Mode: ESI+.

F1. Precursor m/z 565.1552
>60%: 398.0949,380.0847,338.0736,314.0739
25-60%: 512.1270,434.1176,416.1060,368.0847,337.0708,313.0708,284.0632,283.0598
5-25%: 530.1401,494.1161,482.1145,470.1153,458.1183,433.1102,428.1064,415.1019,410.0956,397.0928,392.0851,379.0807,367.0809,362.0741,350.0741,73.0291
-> The ion is C26H29O14+. This scan alone may not settle the call. RT = 4.3 min

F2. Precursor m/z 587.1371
>60%: 587.1367 [C26H28NaO14+ (precursor)]
25-60%: 455.0950 [C21H20NaO10+],437.0842 [C21H18NaO9+]
5-25%: 569.1266 [C26H26NaO13+],551.1158,467.0975,365.0640 [C18H14NaO7+],335.0525 [C17H12NaO6+]
<5%: 566.7341,533.1091,509.1014,497.1026,420.1149,419.0737 [C21H16NaO8+],209.0826,138.8615,125.9836,115.0010 [C2H4NaO4+],81.8906
-> [M+Na]+ of C26H28O14; probably Isovitexin 2''-O-arabinoside, O=c1cc(-c2ccc(O)cc2)oc2cc(O)c(C3OC(CO)C(O)C(O)C3OC3OCC(O)C(O)C3O)c(O)c12 or a near isomer. RT = 4.3 min.
Structure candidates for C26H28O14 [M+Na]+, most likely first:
Isovitexin 2''-O-arabinoside, O=c1cc(-c2ccc(O)cc2)oc2cc(O)c(C3OC(CO)C(O)C(O)C3OC3OCC(O)C(O)C3O)c(O)c12: 6%
O=c1cc(-c2ccc(O)cc2)oc2c(C3OC(CO)C(O)C(O)C3OC3OC(CO)C(O)C3O)c(O)cc(O)c12: 5%
something else: 89%

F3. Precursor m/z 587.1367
>60%: 587.1371 [C26H28NaO14+ (precursor)]
25-60%: 569.1245 [C26H26NaO13+],455.0954 [C21H20NaO10+],437.0836 [C21H18NaO9+]
5-25%: 551.1180,509.1092 [C26H21O11+],497.1082,479.0989 [C25H19O10+],467.0918,419.0714,365.0624 [C18H14NaO7+],335.0533 [C17H12NaO6+],209.0801 [C11H13O4+]
<5%: 255.2675,186.8201,126.8575,67.9283
-> [M+Na]+ of C26H28O14; probably Isovitexin 2''-O-arabinoside, O=c1cc(-c2ccc(O)cc2)oc2cc(O)c(C3OC(CO)C(O)C(O)C3OC3OCC(O)C(O)C3O)c(O)c12 or a near isomer. RT = 4.3 min.
Structure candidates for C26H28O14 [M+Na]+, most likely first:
Isovitexin 2''-O-arabinoside, O=c1cc(-c2ccc(O)cc2)oc2cc(O)c(C3OC(CO)C(O)C(O)C3OC3OCC(O)C(O)C3O)c(O)c12: 6%
O=c1cc(-c2ccc(O)cc2)oc2c(C3OC(CO)C(O)C(O)C3OC3OC(CO)C(O)C3O)c(O)cc(O)c12: 5%
something else: 89%

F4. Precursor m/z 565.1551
>60%: 511.1240 [C26H23O11+],427.1021 [C22H19O9+],409.0916,379.0812
25-60%: 529.1340 [C26H25O12+],499.1208,493.1147 [C26H21O10+],481.1118 [C25H21O10+],457.1114 [C23H21O10+],439.1020 [C23H19O9+],421.0936 [C23H17O8+],397.0913 [C21H17O8+],391.0810,337.0695 [C19H13O6+],325.0705 [C18H13O6+]
5-25%: 547.1443 [C26H27O13+],475.1021 [C26H19O9+],469.1096,463.1046 [C25H19O9+],451.1021 [C24H19O9+],445.1024,433.0943 [C24H17O8+],415.1028 [C21H19O9+],355.0805 [C19H15O7+],349.0699,313.0706 [C17H13O6+],307.0596 [C18H11O5+],295.0599 [C17H11O5+]
-> The ion is C26H29O14+. Class: Flavonoids. RT = 4.3 min

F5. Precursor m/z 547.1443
>60%: 511.1238 [C26H23O11+],427.1025 [C22H19O9+],409.0916 [C22H17O8+],379.0813 [C21H15O7+]
25-60%: 529.1350 [C26H25O12+],493.1129 [C26H21O10+],481.1129 [C25H21O10+],451.1024 [C24H19O9+],433.0923 [C24H17O8+],397.0913 [C21H17O8+],391.0809,295.0599 [C17H11O5+]
5-25%: 475.1010 [C26H19O9+],463.1028 [C25H19O9+],457.1030,445.0906 [C25H17O8+],439.1018 [C23H19O9+],421.0906 [C23H17O8+],407.0750,403.0818 [C23H15O7+],373.0706,361.0706,349.0706 [C20H13O6+],337.0713 [C19H13O6+],325.0703 [C18H13O6+],307.0608 [C18H11O5+]
<5%: 429.0959 [C25H17O7+],367.0803 [C20H15O7+]
-> [M+H-H2O]+ of C26H28O14; probably Isoschaftoside, O=c1cc(-c2ccc(O)cc2)oc2c(C3OC(CO)C(O)C(O)C3O)c(O)c(C3OCC(O)C(O)C3O)c(O)c12 or a near isomer. Class: Flavonoids. RT = 4.4 min.
Structure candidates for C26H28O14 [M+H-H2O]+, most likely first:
Schaftoside, O=c1cc(-c2ccc(O)cc2)oc2c(C3OCC(O)C(O)C3O)c(O)c(C3OC(CO)C(O)C(O)C3O)c(O)c12: 30%
Isoschaftoside, O=c1cc(-c2ccc(O)cc2)oc2c(C3OC(CO)C(O)C(O)C3O)c(O)c(C3OCC(O)C(O)C3O)c(O)c12: 23%
Apigenin 6-C-glucoside 8-C-arabinoside, O=c1cc(-c2ccc(O)cc2)oc2c(C3OC(CO)C(O)C3O)c(O)c(C3OC(CO)C(O)C(O)C3O)c(O)c12: 8%
O=c1cc(-c2ccc(O)cc2)oc2c(C3OC(CO)C(O)C(O)C3O)c(O)c(C3OC(CO)C(O)C3O)c(O)c12: 3%
something else: 36%

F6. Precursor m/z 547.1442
>60%: 511.1240 [C26H23O11+],427.1027 [C22H19O9+],409.0919 [C22H17O8+],379.0809 [C21H15O7+]
25-60%: 529.1352 [C26H25O12+],493.1134 [C26H21O10+],481.1134 [C25H21O10+],451.1013 [C24H19O9+],433.0912 [C24H17O8+],397.0913 [C21H17O8+],391.0811,295.0599 [C17H11O5+]
5-25%: 475.1028 [C26H19O9+],463.1012 [C25H19O9+],457.1075,445.0919 [C25H17O8+],439.1037 [C23H19O9+],421.0915 [C23H17O8+],415.0858 [C17H19O12+],403.0815 [C23H15O7+],361.0689,349.0716 [C20H13O6+],337.0710 [C19H13O6+],325.0705 [C18H13O6+],307.0603 [C18H11O5+]
<5%: 367.0820 [C20H15O7+],363.0873,98.0605
-> [M+H-H2O]+ of C26H28O14; probably Isoschaftoside, O=c1cc(-c2ccc(O)cc2)oc2c(C3OC(CO)C(O)C(O)C3O)c(O)c(C3OCC(O)C(O)C3O)c(O)c12 or a near isomer. Class: Flavonoids. RT = 4.4 min.
Structure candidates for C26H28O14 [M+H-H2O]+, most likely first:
Schaftoside, O=c1cc(-c2ccc(O)cc2)oc2c(C3OCC(O)C(O)C3O)c(O)c(C3OC(CO)C(O)C(O)C3O)c(O)c12: 30%
Isoschaftoside, O=c1cc(-c2ccc(O)cc2)oc2c(C3OC(CO)C(O)C(O)C3O)c(O)c(C3OCC(O)C(O)C3O)c(O)c12: 23%
Apigenin 6-C-glucoside 8-C-arabinoside, O=c1cc(-c2ccc(O)cc2)oc2c(C3OC(CO)C(O)C3O)c(O)c(C3OC(CO)C(O)C(O)C3O)c(O)c12: 8%
O=c1cc(-c2ccc(O)cc2)oc2c(C3OC(CO)C(O)C(O)C3O)c(O)c(C3OC(CO)C(O)C3O)c(O)c12: 3%
something else: 36%

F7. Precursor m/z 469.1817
>60%: 325.1392 [C15H21N2O6+],307.1286 [C15H19N2O5+],191.0814 [C10H11N2O2+]
25-60%: 451.1712 [C21H27N2O9+],433.1604 [C21H25N2O8+],415.1500 [C21H23N2O7+]
5-25%: 397.1394 [C21H21N2O6+],389.1709 [C20H25N2O6+],349.1386 [C17H21N2O6+],331.1277 [C17H19N2O5+],289.1180 [C15H17N2O4+],109.0286 [C6H5O2+],99.0446 [C5H7O2+],83.0497 [C5H7O+],81.0341 [C5H5O+]
<5%: 371.1577,271.1079 [C15H15N2O3+],203.0819,199.0585,175.0864,127.0390 [C6H7O3+],117.0551,107.0490
-> Best ion formula, uncertain: C21H29N2O10+. RT = 4.5 min

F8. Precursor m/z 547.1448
>60%: 511.1232 [C26H23O11+],427.1019 [C22H19O9+],409.0915 [C22H17O8+],391.0815
25-60%: 547.1420 [C26H27O13+ (precursor)],493.1141 [C26H21O10+],481.1128 [C25H21O10+],433.0901 [C24H17O8+],379.0804 [C21H15O7+],325.0708 [C18H13O6+]
5-25%: 529.1359 [C26H25O12+],475.1030 [C26H19O9+],463.1014 [C25H19O9+],457.1013,451.1000,445.0905 [C25H17O8+],439.1022 [C23H19O9+],421.0916 [C23H17O8+],407.0762,403.0806 [C23H15O7+],397.0905 [C21H17O8+],379.0354,373.0695,361.0708,349.0716 [C20H13O6+],337.0710 [C19H13O6+],307.0582,295.0612 [C17H11O5+]
-> [M+H-H2O]+ of C26H28O14; probably Isoschaftoside, O=c1cc(-c2ccc(O)cc2)oc2c(C3OC(CO)C(O)C(O)C3O)c(O)c(C3OCC(O)C(O)C3O)c(O)c12 or a near isomer. Class: Flavonoids. RT = 4.5 min.
Structure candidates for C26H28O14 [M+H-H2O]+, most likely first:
Schaftoside, O=c1cc(-c2ccc(O)cc2)oc2c(C3OCC(O)C(O)C3O)c(O)c(C3OC(CO)C(O)C(O)C3O)c(O)c12: 30%
Isoschaftoside, O=c1cc(-c2ccc(O)cc2)oc2c(C3OC(CO)C(O)C(O)C3O)c(O)c(C3OCC(O)C(O)C3O)c(O)c12: 23%
Apigenin 6-C-glucoside 8-C-arabinoside, O=c1cc(-c2ccc(O)cc2)oc2c(C3OC(CO)C(O)C3O)c(O)c(C3OC(CO)C(O)C(O)C3O)c(O)c12: 8%
O=c1cc(-c2ccc(O)cc2)oc2c(C3OC(CO)C(O)C(O)C3O)c(O)c(C3OC(CO)C(O)C3O)c(O)c12: 3%
something else: 36%

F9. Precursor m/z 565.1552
>60%: 511.1239 [C26H23O11+],427.1019 [C22H19O9+],409.0920,397.0927 [C21H17O8+],379.0808,271.0600 [C15H11O5+]
25-60%: 529.1307,493.1146 [C26H21O10+],481.1121 [C25H21O10+],475.1033 [C26H19O9+],457.1067,433.0990 [C17H21O13+],391.0810,337.0701 [C19H13O6+],325.0706 [C18H13O6+],147.0441 [C9H7O2+]
5-25%: 547.1472 [C26H27O13+],499.1237 [C25H23O11+],469.1119 [C24H21O10+],451.1024 [C24H19O9+],445.0998 [C18H21O13+],439.1020 [C23H19O9+],421.0912 [C23H17O8+],415.1017 [C21H19O9+],355.0811 [C19H15O7+],349.0712,307.0600 [C18H11O5+],295.0602 [C17H11O5+]
-> The ion is C26H29O14+. Class: Flavonoids. RT = 4.5 min

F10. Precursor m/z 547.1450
>60%: 511.1232 [C26H23O11+],427.1034 [C22H19O9+],409.0918 [C22H17O8+]
25-60%: 547.1424 [C26H27O13+ (precursor)],529.1359 [C26H25O12+],493.1143 [C26H21O10+],391.0808,379.0809 [C21H15O7+],325.0707 [C18H13O6+]
5-25%: 481.1130 [C25H21O10+],475.1024 [C26H19O9+],463.0984,457.1017,451.1024 [C24H19O9+],445.0918 [C25H17O8+],433.0916 [C24H17O8+],421.0906 [C23H17O8+],407.0754,397.0901 [C21H17O8+],373.0692,363.0853 [C21H15O6+],361.0699,349.0704 [C20H13O6+],337.0703 [C19H13O6+],309.0428,307.0601 [C18H11O5+],295.0601 [C17H11O5+],147.0444 [C9H7O2+]
-> [M+H-H2O]+ of C26H28O14; probably Isoschaftoside, O=c1cc(-c2ccc(O)cc2)oc2c(C3OC(CO)C(O)C(O)C3O)c(O)c(C3OCC(O)C(O)C3O)c(O)c12 or a near isomer. Class: Flavonoids. RT = 4.5 min.
Structure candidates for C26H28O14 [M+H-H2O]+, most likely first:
Schaftoside, O=c1cc(-c2ccc(O)cc2)oc2c(C3OCC(O)C(O)C3O)c(O)c(C3OC(CO)C(O)C(O)C3O)c(O)c12: 30%
Isoschaftoside, O=c1cc(-c2ccc(O)cc2)oc2c(C3OC(CO)C(O)C(O)C3O)c(O)c(C3OCC(O)C(O)C3O)c(O)c12: 23%
Apigenin 6-C-glucoside 8-C-arabinoside, O=c1cc(-c2ccc(O)cc2)oc2c(C3OC(CO)C(O)C3O)c(O)c(C3OC(CO)C(O)C(O)C3O)c(O)c12: 8%
O=c1cc(-c2ccc(O)cc2)oc2c(C3OC(CO)C(O)C(O)C3O)c(O)c(C3OC(CO)C(O)C3O)c(O)c12: 3%
something else: 36%

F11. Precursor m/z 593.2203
>60%: 593.2202 [C27H38NaO13+ (precursor)]
5-25%: 383.1462 [C20H24NaO6+],235.0941 [C11H16NaO4+],234.0864 [C11H15NaO4+•],203.0525 [C6H12NaO6+],201.0369 [C6H10NaO6+]
<5%: 539.1205,485.1053,449.3070,442.4337,431.1645,419.2698,413.1571 [C21H26NaO7+],399.1415 [C20H24NaO7+],381.1176,337.0695,219.0626 [C10H12NaO4+],185.0424 [C6H10NaO5+],126.0285,113.0214 [C3H6NaO3+]
-> [M+Na]+ of C27H38O13; a weak lead is Rourinoside, COc1cc(C(OC2OC(CO)C(O)C(O)C2O)C(CO)Oc2c(OC)cc(CCCO)cc2OC)ccc1O or something close to it. Class: Lignan glycosides. RT = 4.5 min.
Structure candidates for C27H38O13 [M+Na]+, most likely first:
Rourinoside, COc1cc(C(OC2OC(CO)C(O)C(O)C2O)C(CO)Oc2c(OC)cc(CCCO)cc2OC)ccc1O: 42%
something else: 58%

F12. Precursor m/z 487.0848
>60%: 487.0846 [C21H20NaO12+ (precursor)]
5-25%: 325.0315 [C15H10NaO7+],324.0237 [C15H9NaO7+•],185.0420 [C6H10NaO5+]
-> [M+Na]+ of C21H20O12; a weak lead is Hyperoside, O=c1c(OC2OC(CO)C(O)C(O)C2O)c(-c2ccc(O)c(O)c2)oc2cc(O)cc(O)c12 or something close to it. Class: Flavonoids. RT = 4.6 min.
Structure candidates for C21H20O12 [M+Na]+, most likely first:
Hyperoside, O=c1c(OC2OC(CO)C(O)C(O)C2O)c(-c2ccc(O)c(O)c2)oc2cc(O)cc(O)c12: 65%
Isoquercitroside, O=c1c(OC2OC(C(O)CO)C(O)C2O)c(-c2ccc(O)c(O)c2)oc2cc(O)cc(O)c12: 8%
something else: 27%

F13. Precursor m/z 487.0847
>60%: 487.0846 [C21H20NaO12+ (precursor)]
5-25%: 325.0316 [C15H10NaO7+],185.0421 [C6H10NaO5+]
<5%: 324.0249 [C15H9NaO7+•]
-> [M+Na]+ of C21H20O12; a weak lead is Hyperoside, O=c1c(OC2OC(CO)C(O)C(O)C2O)c(-c2ccc(O)c(O)c2)oc2cc(O)cc(O)c12 or something close to it. Class: Flavonoids. RT = 4.6 min.
Structure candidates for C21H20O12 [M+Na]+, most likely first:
Hyperoside, O=c1c(OC2OC(CO)C(O)C(O)C2O)c(-c2ccc(O)c(O)c2)oc2cc(O)cc(O)c12: 65%
Isoquercitroside, O=c1c(OC2OC(C(O)CO)C(O)C2O)c(-c2ccc(O)c(O)c2)oc2cc(O)cc(O)c12: 8%
something else: 27%

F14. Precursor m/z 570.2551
>60%: 361.1648 [C20H25O6+]
25-60%: 193.0860 [C11H13O3+],177.0913 [C11H13O2+],107.0493 [C7H7O+]
5-25%: 450.1265,414.1252,402.1271,396.1118,384.1199,343.1529 [C20H23O5+],317.1390 [C18H21O5+],255.2355,221.1172 [C13H17O3+],207.1022 [C12H15O3+],189.0911 [C12H13O2+],181.0857 [C10H13O3+],167.0704 [C9H11O3+],111.1043,65.9076,62.0408,60.0100
-> [M+NH4]+ of C27H36O12; a weak lead is COc1cc(C2Oc3c(OC)cc(CCCO)cc3C2COC2OC(CO)C(O)C(O)C2O)cc(OC)c1O or something close to it. Class: 2-arylbenzofuran flavonoids. RT = 4.6 min.
Structure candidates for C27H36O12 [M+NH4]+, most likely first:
COc1cc(C2Oc3c(OC)cc(CCCO)cc3C2COC2OC(CO)C(O)C(O)C2O)cc(OC)c1O: 41%
something else: 59%

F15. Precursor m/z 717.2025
>60%: 393.0968 [C22H17O7+],287.0549 [C15H11O6+]
5-25%: 555.1495 [C28H27O12+],449.1081 [C21H21O11+],107.0495 [C7H7O+]
<5%: 299.0567
-> Best ion formula, uncertain: C34H37O17+. RT = 4.7 min

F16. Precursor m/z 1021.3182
>60%: 107.0494 [C7H7O+]
25-60%: 443.0986 [C22H19O10+]
5-25%: 735.2141,717.2023,699.1923,681.1826,669.1747 [C22H37O23+],645.1704,615.1680 [C28H32NaO14+],597.1614,425.0858,407.0737 [C20H16NaO8+],395.0772 [C21H15O8+],371.0766 [C19H15O8+],353.0665 [C19H13O7+],341.0649
<5%: 753.2271,663.1808,617.2855,574.9509,527.1180,509.1094,491.0974,473.1038,455.0948,441.3476,365.0636,97.9705
-> Best ion formula, uncertain: C45H58NaO25+. Another ion of the same compound would help confirm this. RT = 4.8 min

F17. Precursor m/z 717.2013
>60%: 393.0964 [C22H17O7+],287.0549 [C15H11O6+]
5-25%: 714.6148,494.0150,393.7979,336.9068,299.0544 [C16H11O6+],107.0493 [C7H7O+]
<5%: 253.7607,207.8273
-> Best ion formula, uncertain: C34H37O17+. RT = 4.8 min

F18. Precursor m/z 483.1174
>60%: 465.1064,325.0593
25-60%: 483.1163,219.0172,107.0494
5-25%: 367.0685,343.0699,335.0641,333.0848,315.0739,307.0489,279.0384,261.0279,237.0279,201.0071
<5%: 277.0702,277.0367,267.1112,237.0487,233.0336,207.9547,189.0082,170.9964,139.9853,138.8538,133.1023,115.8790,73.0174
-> Mass differences fit H2O to 465.1064. Small ions: 107.0494 C7H7O+. No confident formula. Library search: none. RT = 4.8 min

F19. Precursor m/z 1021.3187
>60%: 107.0494 [C7H7O+]
25-60%: 645.1803,509.1074,461.1089 [C22H21O11+],443.0963
5-25%: 735.2145,717.2028,699.1914,627.1707,527.1199,491.0974,485.1068,467.0947 [C22H20NaO10+],437.0869,435.1092,425.0857,419.0758,407.0749,395.0765 [C21H15O8+],371.0735 [C17H16NaO8+],353.0646
<5%: 919.4714,753.2198 [C32H42NaO19+],663.1844 [C20H39O24+],603.1771,501.1155 [C26H22NaO9+],387.9023,341.0678
-> Best ion formula, uncertain: C45H58NaO25+. Another ion of the same compound would help confirm this. RT = 4.8 min

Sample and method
Sample origin: Kummerowia striata
MS platform: Orbitrap Fusion
Setting: botanical garden, adult live plants
Dataset: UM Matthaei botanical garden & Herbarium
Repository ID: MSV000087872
